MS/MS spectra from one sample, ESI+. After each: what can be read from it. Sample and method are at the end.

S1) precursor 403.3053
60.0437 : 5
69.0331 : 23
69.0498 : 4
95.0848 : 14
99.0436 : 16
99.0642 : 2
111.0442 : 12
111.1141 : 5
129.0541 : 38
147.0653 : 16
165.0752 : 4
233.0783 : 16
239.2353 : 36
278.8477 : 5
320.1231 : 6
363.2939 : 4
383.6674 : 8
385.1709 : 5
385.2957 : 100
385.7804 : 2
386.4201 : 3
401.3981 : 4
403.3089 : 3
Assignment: [M+H]+ of C22H42O6; a weak lead is Span 40, CCCCCCCCCCCCCCCC(=O)OCC(O)C1OCC(O)C1O or something close to it. Elutes at 694 s.
Structure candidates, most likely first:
- Span 40, CCCCCCCCCCCCCCCC(=O)OCC(O)C1OCC(O)C1O as [M+H]+ (0.26)
- CCCCCCCCCCCCCCCC(=O)OC(CO)C1OCC(O)C1O as [M+H]+ (0.07)
- 2,3,4,5,6-pentahydroxyhexyl hexadecanoate, CCCCCCCCCCCCCCCC(=O)OCC(O)C(O)C(O)C(O)CO as [M+H-H2O]+ (0.04)
- [5-(1,2-dihydroxyethyl)-4-hydroxyoxolan-3-yl] hexadecanoate, CCCCCCCCCCCCCCCC(=O)OC1COC(C(O)CO)C1O as [M+H]+ (0.03)
- something else (0.60)
Peak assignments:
- 69.0331: C4H5O+
- 95.0848: C7H11+
- 99.0436: C5H7O2+
- 111.0442: C6H7O2+
- 129.0541: C6H9O3+
- 147.0653: C6H11O4+
- 239.2353: C16H31O+ (C6H12O5 lost)
- 385.2957: C22H41O5+ (H2O lost)
- 403.3089: precursor

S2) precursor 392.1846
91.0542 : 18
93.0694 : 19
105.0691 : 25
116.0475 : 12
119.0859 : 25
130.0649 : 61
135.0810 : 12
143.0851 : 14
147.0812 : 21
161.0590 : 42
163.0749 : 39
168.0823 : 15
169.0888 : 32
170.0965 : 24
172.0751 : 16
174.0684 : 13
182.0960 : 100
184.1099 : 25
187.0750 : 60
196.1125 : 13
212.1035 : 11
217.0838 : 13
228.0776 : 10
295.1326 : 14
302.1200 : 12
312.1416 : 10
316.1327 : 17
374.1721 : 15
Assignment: Ion formula probably C24H26NO4+. A better scan would help confirm this. Elutes at 654 s.
Peak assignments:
- 91.0542: C7H7+
- 93.0694: C7H9+
- 105.0691: C8H9+
- 119.0859: C9H11+
- 130.0649: C9H8N+
- 135.0810: C9H11O+
- 143.0851: C11H11+
- 161.0590: C10H9O2+
- 163.0749: C10H11O2+
- 169.0888: C12H11N+•
- 170.0965: C12H12N+
- 172.0751: C11H10NO+
- 182.0960: C13H12N+
- 187.0750: C12H11O2+
- 196.1125: C14H14N+ (C10H12O4 lost)
- 212.1035: C11H16O4+•
- 228.0776: C14H12O3+•
- 295.1326: C19H19O3+ (C5H7NO lost)
- 316.1327: C21H18NO2+ (C3H8O2 lost)

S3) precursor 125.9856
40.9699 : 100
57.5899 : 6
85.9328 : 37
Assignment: Reads as inorganic or metal-containing ion. A better scan would help confirm this. Elutes at 693 s.

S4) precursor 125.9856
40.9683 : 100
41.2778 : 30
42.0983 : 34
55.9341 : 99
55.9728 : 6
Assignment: Reads as inorganic or metal-containing ion. A better scan would help confirm this. Elutes at 664 s.

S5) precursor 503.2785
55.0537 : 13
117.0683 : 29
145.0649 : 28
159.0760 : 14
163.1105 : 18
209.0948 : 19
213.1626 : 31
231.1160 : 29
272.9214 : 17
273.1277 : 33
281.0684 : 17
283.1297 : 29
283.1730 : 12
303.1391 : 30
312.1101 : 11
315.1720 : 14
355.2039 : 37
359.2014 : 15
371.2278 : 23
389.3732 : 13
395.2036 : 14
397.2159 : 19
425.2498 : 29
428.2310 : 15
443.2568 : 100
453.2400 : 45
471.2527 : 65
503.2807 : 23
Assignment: Ion formula probably C32H39O5+. This ion alone may not settle the call. Elutes at 688 s.
Peak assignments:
- 55.0537: C4H7+
- 145.0649: C10H9O+
- 163.1105: C11H15O+
- 209.0948: C15H13O+
- 213.1626: C16H21+
- 231.1160: C18H15+
- 273.1277: C20H17O+
- 355.2039: C26H27O+ (C6H12O4 lost)
- 397.2159: C28H29O2+ (C4H10O3 lost)
- 443.2568: C30H35O3+ (C2H4O2 lost)
- 453.2400: C31H33O3+ (CH6O2 lost)
- 471.2527: C31H35O4+ (CH4O lost)
- 503.2807: precursor

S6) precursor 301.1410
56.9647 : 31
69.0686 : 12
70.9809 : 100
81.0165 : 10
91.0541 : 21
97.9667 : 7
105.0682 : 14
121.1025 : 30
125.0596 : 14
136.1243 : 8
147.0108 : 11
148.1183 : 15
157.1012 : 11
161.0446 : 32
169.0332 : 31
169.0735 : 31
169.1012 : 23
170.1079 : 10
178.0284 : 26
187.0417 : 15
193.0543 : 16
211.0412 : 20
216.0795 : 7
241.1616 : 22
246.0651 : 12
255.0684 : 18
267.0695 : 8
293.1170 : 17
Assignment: Ion formula probably C16H22NaO4+. A better scan would help confirm this. Some main peaks are unassigned, so the spectrum may be mixed. Elutes at 688 s.

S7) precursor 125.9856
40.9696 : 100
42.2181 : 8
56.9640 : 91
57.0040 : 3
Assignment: Reads as inorganic or metal-containing ion. A better scan would help confirm this. Elutes at 648 s.

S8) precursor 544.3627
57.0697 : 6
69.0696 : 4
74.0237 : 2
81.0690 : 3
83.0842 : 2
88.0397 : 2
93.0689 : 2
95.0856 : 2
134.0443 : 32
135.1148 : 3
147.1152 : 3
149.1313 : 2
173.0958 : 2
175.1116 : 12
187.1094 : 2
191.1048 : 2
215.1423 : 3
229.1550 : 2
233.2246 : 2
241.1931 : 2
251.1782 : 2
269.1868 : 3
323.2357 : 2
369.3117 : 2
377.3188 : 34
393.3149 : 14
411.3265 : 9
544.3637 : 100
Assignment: Ion formula probably C32H50NO6+. Elutes at 678 s.
Peak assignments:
- 57.0697: C4H9+
- 69.0696: C5H9+
- 74.0237: C2H4NO2+
- 81.0690: C6H9+
- 88.0397: C3H6NO2+
- 93.0689: C7H9+
- 95.0856: C7H11+
- 134.0443: C4H8NO4+
- 149.1313: C11H17+
- 173.0958: C12H13O+
- 175.1116: C12H15O+
- 215.1423: C15H19O+
- 251.1782: C19H23+
- 323.2357: C23H31O+
- 377.3188: C28H41+ (C4H9NO6 lost)
- 393.3149: C28H41O+ (C4H9NO5 lost)
- 411.3265: C28H43O2+ (C4H7NO4 lost)
- 544.3637: precursor

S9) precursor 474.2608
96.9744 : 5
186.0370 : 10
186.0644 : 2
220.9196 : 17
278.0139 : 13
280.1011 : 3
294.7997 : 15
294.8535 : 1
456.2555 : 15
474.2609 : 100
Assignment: Composition C28H37NNaO4+; not identified further. This ion alone may not settle the call. Elutes at 684 s.

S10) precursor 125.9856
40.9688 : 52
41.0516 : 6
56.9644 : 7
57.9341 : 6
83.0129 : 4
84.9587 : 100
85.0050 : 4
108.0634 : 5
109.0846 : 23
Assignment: Reads as inorganic or metal-containing ion. Elutes at 675 s.

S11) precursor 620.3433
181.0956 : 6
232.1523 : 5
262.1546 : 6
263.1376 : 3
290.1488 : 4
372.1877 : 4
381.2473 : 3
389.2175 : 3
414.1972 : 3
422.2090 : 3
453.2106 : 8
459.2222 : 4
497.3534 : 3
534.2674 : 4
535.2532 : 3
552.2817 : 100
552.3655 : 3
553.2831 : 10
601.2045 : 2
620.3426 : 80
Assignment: Ion formula probably C34H46N5O6+. Elutes at 662 s.
Peak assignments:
- 262.1546: C14H20N3O2+
- 290.1488: C15H20N3O3+
- 453.2106: C24H29N4O5+ (C10H17NO lost)
- 459.2222: C23H31N4O6+ (C11H15N lost)
- 552.2817: C29H38N5O6+ (C5H8 lost)
- 620.3426: precursor

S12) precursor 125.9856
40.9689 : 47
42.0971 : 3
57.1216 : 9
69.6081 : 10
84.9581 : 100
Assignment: Reads as inorganic or metal-containing ion. Elutes at 663 s.

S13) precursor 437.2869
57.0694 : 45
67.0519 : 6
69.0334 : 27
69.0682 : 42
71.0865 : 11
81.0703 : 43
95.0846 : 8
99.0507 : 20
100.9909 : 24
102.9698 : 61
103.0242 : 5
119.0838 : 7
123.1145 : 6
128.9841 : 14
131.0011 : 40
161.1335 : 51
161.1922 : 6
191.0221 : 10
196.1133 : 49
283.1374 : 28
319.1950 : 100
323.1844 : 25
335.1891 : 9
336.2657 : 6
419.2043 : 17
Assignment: Composition C23H42NaO6+; not identified further. This ion alone may not settle the call. Some main peaks are unassigned, so the spectrum may be mixed. Elutes at 698 s.

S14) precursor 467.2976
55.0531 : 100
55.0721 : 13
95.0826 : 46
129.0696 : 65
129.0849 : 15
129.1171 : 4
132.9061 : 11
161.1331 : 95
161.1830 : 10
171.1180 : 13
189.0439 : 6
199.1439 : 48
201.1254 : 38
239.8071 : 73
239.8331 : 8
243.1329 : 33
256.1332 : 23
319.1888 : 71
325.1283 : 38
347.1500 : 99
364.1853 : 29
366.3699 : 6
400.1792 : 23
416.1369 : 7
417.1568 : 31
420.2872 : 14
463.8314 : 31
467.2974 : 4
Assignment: Composition C24H44NaO7+; not identified further. This ion alone may not settle the call. Elutes at 680 s.

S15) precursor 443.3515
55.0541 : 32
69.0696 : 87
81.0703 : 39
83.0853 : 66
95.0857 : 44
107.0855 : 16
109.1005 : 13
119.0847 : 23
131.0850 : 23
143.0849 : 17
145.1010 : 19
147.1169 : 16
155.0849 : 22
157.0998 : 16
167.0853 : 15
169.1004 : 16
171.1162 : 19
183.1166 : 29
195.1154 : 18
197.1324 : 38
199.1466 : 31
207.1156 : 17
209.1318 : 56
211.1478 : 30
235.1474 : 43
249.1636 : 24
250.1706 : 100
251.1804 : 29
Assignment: C29H47O3+; most likely C29H46O3 as [M+H]+. No structure assigned. Elutes at 686 s.
Structure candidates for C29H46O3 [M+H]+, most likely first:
- COC1C=C2C(=CCC3(C)C2CCC3C(C)C=CC(C)C(C)C)C2(C)CCC(O)CC12O (0.24)
- COC12C=CC3=C4C(O)CC(C(C)C=CC(C)C(C)C)C4(C)CCC3C1(C)CCC(O)C2 (in silico) (0.03)
- something else (0.73)
Peak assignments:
- 55.0541: C4H7+
- 69.0696: C5H9+
- 81.0703: C6H9+
- 83.0853: C6H11+
- 95.0857: C7H11+
- 107.0855: C8H11+
- 109.1005: C8H13+
- 119.0847: C9H11+
- 131.0850: C10H11+
- 143.0849: C11H11+
- 145.1010: C11H13+
- 147.1169: C11H15+
- 155.0849: C12H11+
- 167.0853: C13H11+
- 169.1004: C13H13+
- 171.1162: C13H15+
- 183.1166: C14H15+
- 195.1154: C15H15+
- 197.1324: C15H17+
- 207.1156: C16H15+
- 209.1318: C16H17+
- 211.1478: C16H19+
- 235.1474: C18H19+

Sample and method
Organism or sample type: Aspergillus section Flavi
Acquired on: Agilent Quadrupole Time-of-Flight LC/MS
Preparation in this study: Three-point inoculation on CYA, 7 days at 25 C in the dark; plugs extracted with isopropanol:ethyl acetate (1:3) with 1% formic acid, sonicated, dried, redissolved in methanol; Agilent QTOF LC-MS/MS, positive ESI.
Material: agar culture plugs
Time: 7 days
Medium: Czapek yeast agar (CYA)
Extract: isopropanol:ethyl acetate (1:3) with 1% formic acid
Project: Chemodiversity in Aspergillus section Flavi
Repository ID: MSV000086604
